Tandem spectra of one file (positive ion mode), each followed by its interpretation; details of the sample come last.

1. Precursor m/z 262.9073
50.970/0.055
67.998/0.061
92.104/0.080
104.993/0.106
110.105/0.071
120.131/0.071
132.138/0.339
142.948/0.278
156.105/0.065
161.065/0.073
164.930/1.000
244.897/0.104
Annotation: Likely inorganic or metal-containing ion. Estimated probability 0.80. The spectrum may be mixed. Retention time: 0.7 min. CE 30.

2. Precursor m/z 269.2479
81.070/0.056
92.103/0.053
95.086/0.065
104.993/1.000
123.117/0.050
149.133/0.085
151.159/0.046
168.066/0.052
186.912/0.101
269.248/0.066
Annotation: Small ions: 95.086 C7H11+, 81.070 C6H9+. The spectrum may be mixed. Retention time: 0.7 min. CE 30.

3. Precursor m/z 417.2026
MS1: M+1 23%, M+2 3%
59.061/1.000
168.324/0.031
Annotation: Composition C22H29N2O6+; not identified further. This ion alone may not settle the call. Estimated probability 0.93. Retention time: 0.8 min. CE 30.
Assigned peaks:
m/z 59.061 C2H7N2+

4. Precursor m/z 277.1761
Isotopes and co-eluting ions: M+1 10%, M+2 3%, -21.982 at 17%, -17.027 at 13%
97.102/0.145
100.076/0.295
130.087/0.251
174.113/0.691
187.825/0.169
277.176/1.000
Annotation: Tentative composition C12H25N2O5+. A better scan would help confirm this. Estimated probability 0.82. Retention time: 0.8 min. CE 30.
Chance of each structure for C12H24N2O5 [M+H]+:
COC(=O)CCNCCN(CCO)CCC(=O)OC (17%)
other (83%)
Assigned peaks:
m/z 97.102 C7H13+
m/z 100.076 C5H10NO+
m/z 130.087 C6H12NO2+
m/z 174.113 C8H16NO3+
m/z 277.176 C12H25N2O5+ (precursor)

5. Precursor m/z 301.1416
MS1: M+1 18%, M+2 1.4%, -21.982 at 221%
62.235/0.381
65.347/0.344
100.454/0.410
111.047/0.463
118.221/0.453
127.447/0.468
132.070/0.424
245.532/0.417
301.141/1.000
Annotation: Composition C16H22NaO4+; not identified further. This ion alone may not settle the call. Much of the strong signal is not assigned to this ion. Retention time: 0.8 min. CE 30.

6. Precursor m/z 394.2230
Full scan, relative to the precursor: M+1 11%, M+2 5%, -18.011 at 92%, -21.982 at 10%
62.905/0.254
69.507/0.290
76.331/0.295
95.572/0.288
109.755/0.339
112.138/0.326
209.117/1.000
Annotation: Composition C21H32NO6+; not identified further. A better scan would help confirm this. Much of the strong signal is not assigned to this ion. Retention time: 0.8 min. CE 30.

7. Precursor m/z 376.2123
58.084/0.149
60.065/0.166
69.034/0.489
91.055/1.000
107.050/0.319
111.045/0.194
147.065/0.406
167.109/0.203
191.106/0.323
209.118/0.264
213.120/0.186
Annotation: Tentative composition C21H30NO5+. Estimated probability 0.51. The spectrum may be mixed. Retention time: 0.8 min. CE 30.
Chance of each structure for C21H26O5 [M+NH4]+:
Bisphenol A (2,3-dihydroxypropyl) glycidyl ether, CC(C)(c1ccc(OCC(O)CO)cc1)c1ccc(OCC2CO2)cc1 (10%)
other (90%)
Assigned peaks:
m/z 69.034 C4H5O+
m/z 91.055 C7H7+
m/z 107.050 C7H7O+
m/z 111.045 C6H7O2+
m/z 147.065 C6H11O4+
m/z 209.118 C12H17O3+

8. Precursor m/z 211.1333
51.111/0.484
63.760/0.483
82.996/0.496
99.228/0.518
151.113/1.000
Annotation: Tentative composition C12H19O3+. A better scan would help confirm this. Much of the strong signal is not assigned to this ion. The spectrum may be mixed. Retention time: 0.8 min. CE 30.

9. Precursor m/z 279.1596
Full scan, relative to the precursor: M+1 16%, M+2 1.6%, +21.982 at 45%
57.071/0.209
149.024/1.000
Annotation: [M+H]+ of C16H22O4; probably Dibutyl phthalate, CCCCOC(=O)c1ccccc1C(=O)OCCCC or a near isomer. Likely class: Benzene and substituted derivatives. Estimated probability 0.71. Retention time: 0.8 min. CE 30.
Chance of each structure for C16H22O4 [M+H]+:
Dibutyl phthalate, CCCCOC(=O)c1ccccc1C(=O)OCCCC (71%)
Diisobutyl phthalate, CC(C)COC(=O)c1ccccc1C(=O)OCC(C)C (12%)
other (17%)
Assigned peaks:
m/z 57.071 C4H9+
m/z 149.024 C8H5O3+

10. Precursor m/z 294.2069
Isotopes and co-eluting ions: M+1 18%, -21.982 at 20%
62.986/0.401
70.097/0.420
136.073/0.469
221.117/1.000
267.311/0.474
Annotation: Composition C17H28NO3+; not identified further. A better scan would help confirm this. Much of the strong signal is not assigned to this ion. Retention time: 0.8 min. CE 30.

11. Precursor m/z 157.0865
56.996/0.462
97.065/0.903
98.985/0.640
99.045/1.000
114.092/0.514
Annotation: Tentative composition C8H13O3+. A better scan would help confirm this. Estimated probability 0.73. The spectrum may be mixed. Retention time: 0.8 min. CE 30.
Assigned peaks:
m/z 97.065 C6H9O+ (C2H4O2 lost)
m/z 99.045 C5H7O2+ (C3H6O lost)

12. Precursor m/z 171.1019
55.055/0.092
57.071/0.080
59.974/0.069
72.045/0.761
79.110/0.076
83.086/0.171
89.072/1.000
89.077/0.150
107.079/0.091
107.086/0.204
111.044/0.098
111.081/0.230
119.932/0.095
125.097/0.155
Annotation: Composition C9H15O3+; not identified further. The spectrum may be mixed. Retention time: 0.8 min. CE 30.

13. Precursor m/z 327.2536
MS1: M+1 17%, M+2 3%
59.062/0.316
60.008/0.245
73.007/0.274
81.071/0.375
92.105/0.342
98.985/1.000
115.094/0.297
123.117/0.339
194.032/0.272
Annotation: Tentative composition C19H35O4+. A better scan would help confirm this. Much of the strong signal is not assigned to this ion. Retention time: 0.9 min. CE 30.

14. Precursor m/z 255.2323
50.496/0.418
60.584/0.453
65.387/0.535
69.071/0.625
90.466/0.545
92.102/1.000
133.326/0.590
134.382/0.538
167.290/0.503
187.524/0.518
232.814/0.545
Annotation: Tentative composition C16H31O2+. Much of the strong signal is not assigned to this ion. The spectrum may be mixed. Retention time: 0.9 min. CE 30.

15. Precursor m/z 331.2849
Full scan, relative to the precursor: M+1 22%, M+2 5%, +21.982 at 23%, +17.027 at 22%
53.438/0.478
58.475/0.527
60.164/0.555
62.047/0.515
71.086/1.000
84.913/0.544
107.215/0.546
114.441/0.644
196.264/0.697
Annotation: Tentative composition C19H39O4+. Much of the strong signal is not assigned to this ion. Retention time: 0.9 min. CE 30.

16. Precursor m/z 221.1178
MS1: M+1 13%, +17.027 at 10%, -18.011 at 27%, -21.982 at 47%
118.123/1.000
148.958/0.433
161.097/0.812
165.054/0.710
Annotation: Tentative composition C13H17O3+. A better scan would help confirm this. Retention time: 0.9 min. CE 30.

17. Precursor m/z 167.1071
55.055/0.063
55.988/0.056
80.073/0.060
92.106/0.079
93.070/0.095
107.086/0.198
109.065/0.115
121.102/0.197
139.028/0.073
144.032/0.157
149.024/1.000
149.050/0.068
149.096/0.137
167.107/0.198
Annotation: Small ions: 121.102 C9H13+, 109.065 C7H9O+, 107.086 C8H11+, 93.070 C7H9+, 55.055 C4H7+. The spectrum may be mixed. Retention time: 0.9 min. CE 30.

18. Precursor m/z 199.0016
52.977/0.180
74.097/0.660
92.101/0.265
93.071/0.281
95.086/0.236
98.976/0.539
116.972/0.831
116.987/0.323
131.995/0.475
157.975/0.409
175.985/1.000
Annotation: Likely inorganic or metal-containing ion. Estimated probability 0.80. The spectrum may be mixed. Retention time: 0.9 min. CE 30.

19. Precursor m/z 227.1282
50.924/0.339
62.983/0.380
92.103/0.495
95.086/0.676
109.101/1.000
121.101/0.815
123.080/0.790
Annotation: Tentative composition C12H19O4+. A better scan would help confirm this. Estimated probability 0.72. The spectrum may be mixed. Retention time: 0.9 min. CE 30.
Assigned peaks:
m/z 95.086 C7H11+
m/z 109.101 C8H13+
m/z 121.101 C9H13+
m/z 123.080 C8H11O+

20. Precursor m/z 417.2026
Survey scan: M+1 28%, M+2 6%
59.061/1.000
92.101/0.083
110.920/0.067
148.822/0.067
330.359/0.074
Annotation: Small ions: 59.061 C2H7N2+. Candidate ion formulas, none certain: C22H29N2O6+, score 0.26. Retention time: 0.9 min. CE 30.

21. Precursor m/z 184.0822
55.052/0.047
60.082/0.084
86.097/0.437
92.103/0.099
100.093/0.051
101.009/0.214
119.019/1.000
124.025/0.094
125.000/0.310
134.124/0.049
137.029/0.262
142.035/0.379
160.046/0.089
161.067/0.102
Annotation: Neutral losses: C3H6 to 142.035. The spectrum may be mixed. Retention time: 0.9 min. CE 30.

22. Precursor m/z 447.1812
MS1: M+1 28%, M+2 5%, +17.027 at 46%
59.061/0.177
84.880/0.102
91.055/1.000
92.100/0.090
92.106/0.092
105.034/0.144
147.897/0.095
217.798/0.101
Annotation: Small ions: 91.055 C7H7+, 59.061 C2H7N2+. Candidate ion formulas, none certain: C28H23N4O2+, score 0.11. Retention time: 0.9 min. CE 30.

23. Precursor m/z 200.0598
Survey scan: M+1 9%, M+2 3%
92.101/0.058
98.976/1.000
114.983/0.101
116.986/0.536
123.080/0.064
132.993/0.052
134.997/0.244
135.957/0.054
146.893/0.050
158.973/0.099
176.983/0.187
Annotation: Probably not a sample metabolite as such: calcium adduct ion, CaC7H14NO3+. Estimated probability 0.78. Retention time: 0.9 min. CE 30.

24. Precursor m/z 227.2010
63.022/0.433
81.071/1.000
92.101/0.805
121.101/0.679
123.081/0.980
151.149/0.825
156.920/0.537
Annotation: Tentative composition C14H27O2+. Estimated probability 0.79. The spectrum may be mixed. Retention time: 1.0 min. CE 30.
Chance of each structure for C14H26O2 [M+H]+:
[(Z)-dodec-6-enyl] acetate, CCCCCC=CCCCCCOC(C)=O (17%)
CC(CO)OC(C)C1(C)C2CCC(C2)C1C (8%)
CC(O)COC(C)C1(C)C2CCC(C2)C1C (4%)
other (71%)
Assigned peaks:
m/z 81.071 C6H9+
m/z 121.101 C9H13+
m/z 123.081 C8H11O+
m/z 151.149 C11H19+ (C3H8O2 lost)

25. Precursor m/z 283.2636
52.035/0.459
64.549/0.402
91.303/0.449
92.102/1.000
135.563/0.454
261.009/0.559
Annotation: Tentative composition C18H35O2+. Much of the strong signal is not assigned to this ion. The spectrum may be mixed. Retention time: 1.0 min. CE 30.

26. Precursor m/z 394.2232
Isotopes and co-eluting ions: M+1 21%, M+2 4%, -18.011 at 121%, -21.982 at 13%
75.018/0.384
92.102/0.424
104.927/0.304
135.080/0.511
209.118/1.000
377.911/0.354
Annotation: Likely Bisphenol A bis(2,3-dihydroxypropyl) ether, CC(C)(c1ccc(OCC(O)CO)cc1)c1ccc(OCC(O)CO)cc1 (C21H28O6, [M+NH4]+). A better scan would help confirm this. Estimated probability 0.78. Retention time: 1.0 min. CE 30.
Chance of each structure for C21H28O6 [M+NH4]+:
Bisphenol A bis(2,3-dihydroxypropyl) ether, CC(C)(c1ccc(OCC(O)CO)cc1)c1ccc(OCC(O)CO)cc1 (78%)
other (22%)
Assigned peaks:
m/z 135.080 C9H11O+
m/z 209.118 C12H17O3+

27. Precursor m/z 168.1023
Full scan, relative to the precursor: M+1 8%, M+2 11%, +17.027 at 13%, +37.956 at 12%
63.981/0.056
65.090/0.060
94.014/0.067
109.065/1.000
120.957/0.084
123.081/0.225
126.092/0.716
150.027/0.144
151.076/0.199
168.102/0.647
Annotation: Ion C9H14NO2+, likely [M+H]+ of C9H13NO2; structure open. Estimated probability 0.75. Retention time: 1.0 min. CE 30.
Chance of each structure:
Azaspirodecanedione, O=C1CC2(CCCC2)CC(=O)N1 as [M+H]+ (48%)
p-Tolyl acetate, CC(=O)Oc1ccc(C)cc1 as [M+NH4]+ (12%)
o-Tolyl acetate, CC(=O)Oc1ccccc1C as [M+NH4]+ (4%)
other (36%)
Assigned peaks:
m/z 109.065 C7H9O+ (C2H5NO lost)
m/z 123.081 C8H11O+ (CH3NO lost)
m/z 126.092 C7H12NO+ (C2H2O lost)
m/z 151.076 C9H11O2+ (NH3 lost)
m/z 168.102 C9H14NO2+ (precursor)

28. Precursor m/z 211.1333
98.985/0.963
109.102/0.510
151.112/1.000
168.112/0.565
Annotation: Tentative composition C12H19O3+. Much of the strong signal is not assigned to this ion. The spectrum may be mixed. Retention time: 1.0 min. CE 30.

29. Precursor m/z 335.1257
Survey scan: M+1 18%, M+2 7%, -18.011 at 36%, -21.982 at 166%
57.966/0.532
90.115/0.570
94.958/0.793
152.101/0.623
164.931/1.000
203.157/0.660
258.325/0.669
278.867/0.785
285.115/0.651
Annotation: Composition C19H20NaO4+; not identified further. This ion alone may not settle the call. Much of the strong signal is not assigned to this ion. Retention time: 1.0 min. CE 30.

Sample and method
Organism or sample type: Homo sapiens
Instrument: Thermo Q Exactive Orbitrap
Extract: methanol
Method: positive ion mode, C18 reversed phase
Strain: A375
Material: melanoma cells
This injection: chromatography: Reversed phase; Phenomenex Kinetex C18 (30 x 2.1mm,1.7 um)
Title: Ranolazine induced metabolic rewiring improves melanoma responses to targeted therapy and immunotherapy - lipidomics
